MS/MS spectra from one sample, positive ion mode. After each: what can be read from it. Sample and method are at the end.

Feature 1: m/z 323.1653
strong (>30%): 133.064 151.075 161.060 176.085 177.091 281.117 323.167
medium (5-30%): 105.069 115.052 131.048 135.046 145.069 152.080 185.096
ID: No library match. No confident formula. Mass differences fit C3H6 to 281.117. By mass alone: 105.069 C8H9+. tR 4.5 min.

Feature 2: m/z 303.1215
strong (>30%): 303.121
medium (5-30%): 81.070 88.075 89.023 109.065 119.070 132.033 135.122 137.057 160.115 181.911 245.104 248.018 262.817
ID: Ion formula probably C15H20NaO5+. A better scan would help confirm this. tR 4.4 min.

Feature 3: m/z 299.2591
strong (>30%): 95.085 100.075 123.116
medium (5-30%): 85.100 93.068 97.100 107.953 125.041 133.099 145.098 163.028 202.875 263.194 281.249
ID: Composition C18H35O3+; not identified further. Some main peaks are unassigned, so the spectrum may be mixed. tR 4.9 min.

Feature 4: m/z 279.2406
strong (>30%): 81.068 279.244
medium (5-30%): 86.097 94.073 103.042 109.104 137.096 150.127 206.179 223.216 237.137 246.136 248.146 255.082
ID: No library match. No confident formula. By mass alone: 86.097 C5H12N+. Often a marker: 86.097 (leucine or isoleucine immonium); isomers are possible. tR 4.9 min.

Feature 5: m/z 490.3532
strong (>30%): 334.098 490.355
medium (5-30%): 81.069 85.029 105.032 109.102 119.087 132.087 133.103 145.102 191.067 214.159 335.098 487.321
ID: Ion formula probably C29H48NO5+. A better scan would help confirm this. tR 4.8 min.

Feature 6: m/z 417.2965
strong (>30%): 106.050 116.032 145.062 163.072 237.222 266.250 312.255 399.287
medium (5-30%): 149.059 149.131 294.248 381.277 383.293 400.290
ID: Ion formula probably C21H41N2O6+. A better scan would help confirm this. tR 4.9 min.
Annotated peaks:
  m/z 106.050 C3H8NO3+
  m/z 145.062 C5H9N2O3+
  m/z 149.059 C9H9O2+
  m/z 163.072 C5H11N2O4+
  m/z 237.222 C16H29O+
  m/z 399.287 C21H39N2O5+ loss of H2O

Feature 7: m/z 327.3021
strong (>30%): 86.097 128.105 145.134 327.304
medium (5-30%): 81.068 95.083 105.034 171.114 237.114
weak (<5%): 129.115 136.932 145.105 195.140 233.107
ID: Ion formula probably C19H39N2O2+. This spectrum alone may not be enough to confirm it. tR 4.9 min.
Annotated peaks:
  m/z 86.097 C5H12N+
  m/z 105.034 C7H5O+
  m/z 145.134 C7H17N2O+
  m/z 171.114 C8H15N2O2+
  m/z 327.304 C19H39N2O2+ (precursor)

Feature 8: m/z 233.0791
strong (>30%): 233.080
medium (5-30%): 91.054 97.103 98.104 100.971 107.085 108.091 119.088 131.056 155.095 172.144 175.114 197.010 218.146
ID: Ion formula probably C11H14NaO4+. A better scan would help confirm this. tR 4.5 min.

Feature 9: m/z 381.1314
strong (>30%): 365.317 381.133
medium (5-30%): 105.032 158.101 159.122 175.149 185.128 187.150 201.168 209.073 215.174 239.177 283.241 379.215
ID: Ion formula probably C20H22NaO6+. A better scan would help confirm this. tR 4.8 min.

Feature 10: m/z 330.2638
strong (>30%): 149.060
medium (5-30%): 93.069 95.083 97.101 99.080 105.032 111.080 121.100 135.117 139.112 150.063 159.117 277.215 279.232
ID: Ion formula probably C18H36NO4+. tR 4.5 min.
Annotated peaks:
  m/z 97.101 C7H13+
  m/z 99.080 C6H11O+
  m/z 111.080 C7H11O+
  m/z 135.117 C10H15+
  m/z 139.112 C9H15O+
  m/z 149.060 C9H9O2+
  m/z 159.117 C12H15+
  m/z 277.215 C18H29O2+ loss of 2 H2O + NH3

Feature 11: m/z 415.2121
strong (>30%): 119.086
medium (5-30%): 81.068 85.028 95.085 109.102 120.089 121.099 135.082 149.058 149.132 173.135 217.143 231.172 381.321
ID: Likely formula C24H30O6 ([M+H]+, ion C24H31O6+). tR 4.5 min.
Annotated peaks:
  m/z 85.028 C4H5O2+
  m/z 95.085 C7H11+
  m/z 109.102 C8H13+
  m/z 119.086 C9H11+
  m/z 217.143 C11H21O4+
Structure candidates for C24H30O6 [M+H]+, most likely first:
  Austinoneol, C=C1C2(C)CC3=C(C)C4(C=CC(=O)OC4(C)C)CCC3(C)C1(C(=O)OC)C(=O)C2O 44%
  CCc1ccc(C2OC3COC(c4ccc(CC)cc4)OC3C(C(O)CO)O2)cc1 5%
  Dimethyldibenzylidene sorbitol, Cc1ccc(C2OC3COC(c4ccc(C)c(C)c4)OC3C(C(O)CO)O2)cc1C 5%
  something else 46%

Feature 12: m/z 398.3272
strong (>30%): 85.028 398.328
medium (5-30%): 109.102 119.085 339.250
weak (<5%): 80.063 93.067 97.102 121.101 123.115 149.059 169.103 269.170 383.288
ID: Ion formula probably C23H44NO4+. tR 4.9 min.
Annotated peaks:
  m/z 85.028 C4H5O2+
  m/z 97.102 C7H13+
  m/z 119.085 C9H11+
  m/z 121.101 C9H13+
  m/z 149.059 C9H9O2+
  m/z 398.328 C23H44NO4+ (precursor)

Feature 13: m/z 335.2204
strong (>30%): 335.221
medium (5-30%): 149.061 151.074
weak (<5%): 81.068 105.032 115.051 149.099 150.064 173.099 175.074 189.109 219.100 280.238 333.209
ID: Ion formula probably C18H32NaO4+. A better scan would help confirm this. tR 4.5 min.

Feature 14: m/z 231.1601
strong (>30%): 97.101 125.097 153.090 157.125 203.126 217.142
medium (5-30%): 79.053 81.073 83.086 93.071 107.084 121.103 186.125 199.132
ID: Composition C12H23O4+; not identified further. A better scan would help confirm this. tR 4.5 min.

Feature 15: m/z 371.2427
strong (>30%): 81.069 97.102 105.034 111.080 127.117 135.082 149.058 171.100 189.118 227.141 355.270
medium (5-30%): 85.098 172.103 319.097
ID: Ion formula probably C20H35O6+. A better scan would help confirm this. tR 4.8 min.

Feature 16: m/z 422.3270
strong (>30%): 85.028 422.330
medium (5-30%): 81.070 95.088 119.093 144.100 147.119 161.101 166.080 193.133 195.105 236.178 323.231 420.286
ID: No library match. No confident formula. By mass alone: 85.028 C4H5O2+, 81.070 C6H9+. tR 4.8 min.

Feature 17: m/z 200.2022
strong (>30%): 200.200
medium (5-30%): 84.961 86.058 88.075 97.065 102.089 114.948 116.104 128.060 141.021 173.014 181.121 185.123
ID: Ion formula probably C12H26NO+. This spectrum alone may not be enough to confirm it. tR 4.9 min.

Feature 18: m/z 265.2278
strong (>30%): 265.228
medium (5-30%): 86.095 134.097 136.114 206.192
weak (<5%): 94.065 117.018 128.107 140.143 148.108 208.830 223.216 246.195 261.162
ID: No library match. No confident formula. Mass differences fit C2H2O to 223.216. By mass alone: 140.143 C9H18N+, 134.097 C9H12N+, 128.107 C7H14NO+, 94.065 C6H8N+. tR 4.6 min.

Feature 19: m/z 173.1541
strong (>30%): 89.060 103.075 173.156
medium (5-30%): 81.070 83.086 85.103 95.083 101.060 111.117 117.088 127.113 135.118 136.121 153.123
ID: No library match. Ranked ion formulas (unconfirmed): C10H21O2+, score 0.66. The first would be C10H20O2 as [M+H]+. If C10H21O2+: fragments: 111.117 C8H15+, 103.075 C5H11O2+, 101.060 C5H9O2+, 83.086 C6H11+, 81.070 C6H9+. tR 4.8 min.

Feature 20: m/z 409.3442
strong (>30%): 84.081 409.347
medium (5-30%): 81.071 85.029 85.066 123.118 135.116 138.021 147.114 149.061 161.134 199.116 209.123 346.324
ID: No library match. Ranked ion formulas (unconfirmed): C24H45N2O3+, score 0.12. By mass alone: 135.116 C10H15+, 85.029 C4H5O2+, 84.081 C5H10N+. Often a marker: 84.081 (lysine or pipecolate immonium); isomers are possible. tR 4.8 min.

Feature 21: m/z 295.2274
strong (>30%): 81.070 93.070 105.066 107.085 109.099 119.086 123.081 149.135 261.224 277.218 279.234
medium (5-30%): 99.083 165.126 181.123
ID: Composition C18H31O3+; not identified further. tR 4.5 min.

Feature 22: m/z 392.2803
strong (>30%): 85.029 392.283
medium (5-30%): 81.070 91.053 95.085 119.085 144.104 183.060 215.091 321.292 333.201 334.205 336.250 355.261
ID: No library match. No confident formula. By mass alone: 119.085 C9H11+, 95.085 C7H11+, 85.029 C4H5O2+, 81.070 C6H9+. tR 4.5 min.

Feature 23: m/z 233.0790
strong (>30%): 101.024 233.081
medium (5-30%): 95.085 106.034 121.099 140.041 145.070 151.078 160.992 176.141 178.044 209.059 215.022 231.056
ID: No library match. No confident formula. By mass alone: 101.024 C4H5O3+, 95.085 C7H11+. tR 5.0 min.

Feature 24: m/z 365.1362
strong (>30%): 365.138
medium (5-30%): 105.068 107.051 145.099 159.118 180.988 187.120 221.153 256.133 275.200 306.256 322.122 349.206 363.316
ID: Ion formula probably C20H22NaO5+. tR 4.5 min.

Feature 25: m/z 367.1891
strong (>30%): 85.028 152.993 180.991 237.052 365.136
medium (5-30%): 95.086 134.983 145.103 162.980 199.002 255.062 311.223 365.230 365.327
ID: Composition C16H32O7P+; not identified further. A better scan would help confirm this. tR 4.4 min.

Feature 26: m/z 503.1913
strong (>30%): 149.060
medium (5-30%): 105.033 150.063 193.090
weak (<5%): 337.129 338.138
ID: Likely formula C26H30O10 ([M+H]+, ion C26H31O10+). A better scan would help confirm this. tR 4.8 min.
Annotated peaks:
  m/z 105.033 C7H5O+
  m/z 149.060 C9H9O2+
  m/z 337.129 C17H21O7+
Structure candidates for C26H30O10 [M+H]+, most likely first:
  O=C(CCC(=O)OCCOCCOC(=O)c1ccccc1)OCCOCCOC(=O)c1ccccc1 (in silico) 11%
  something else 89%

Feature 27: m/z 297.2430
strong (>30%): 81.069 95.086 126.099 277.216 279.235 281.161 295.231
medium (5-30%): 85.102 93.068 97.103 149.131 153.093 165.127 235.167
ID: Composition C18H33O3+; not identified further. Some main peaks are unassigned, so the spectrum may be mixed. tR 4.5 min.

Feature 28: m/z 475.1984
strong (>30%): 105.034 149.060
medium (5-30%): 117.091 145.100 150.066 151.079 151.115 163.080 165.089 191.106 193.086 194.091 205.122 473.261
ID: Ion formula probably C25H31O9+. A better scan would help confirm this. tR 4.3 min.
Annotated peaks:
  m/z 105.034 C7H5O+
  m/z 117.091 C6H13O2+
  m/z 145.100 C11H13+
  m/z 149.060 C9H9O2+
  m/z 191.106 C12H15O2+
  m/z 193.086 C11H13O3+
  m/z 205.122 C13H17O2+
Structure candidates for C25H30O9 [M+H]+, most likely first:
  O=C(OCCOCCOCCOCCOCCOC(=O)c1ccccc1)C(=O)c1ccccc1 28%
  something else 72%

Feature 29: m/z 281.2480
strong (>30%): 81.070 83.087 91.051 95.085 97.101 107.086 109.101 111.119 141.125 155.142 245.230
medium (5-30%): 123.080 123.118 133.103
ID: Composition C18H33O2+; not identified further. tR 4.9 min.

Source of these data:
Sample origin: Homo sapiens
Acquired on: maXis
Study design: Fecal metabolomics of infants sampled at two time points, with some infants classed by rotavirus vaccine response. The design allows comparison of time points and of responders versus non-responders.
Material: stool
Recent antibiotic use: <1 week
Extract: ethanol extraction
Clinical group: rotavirus vaccine responder
Title: CMI - UVA Fecal Metabolomics 10.11.2018
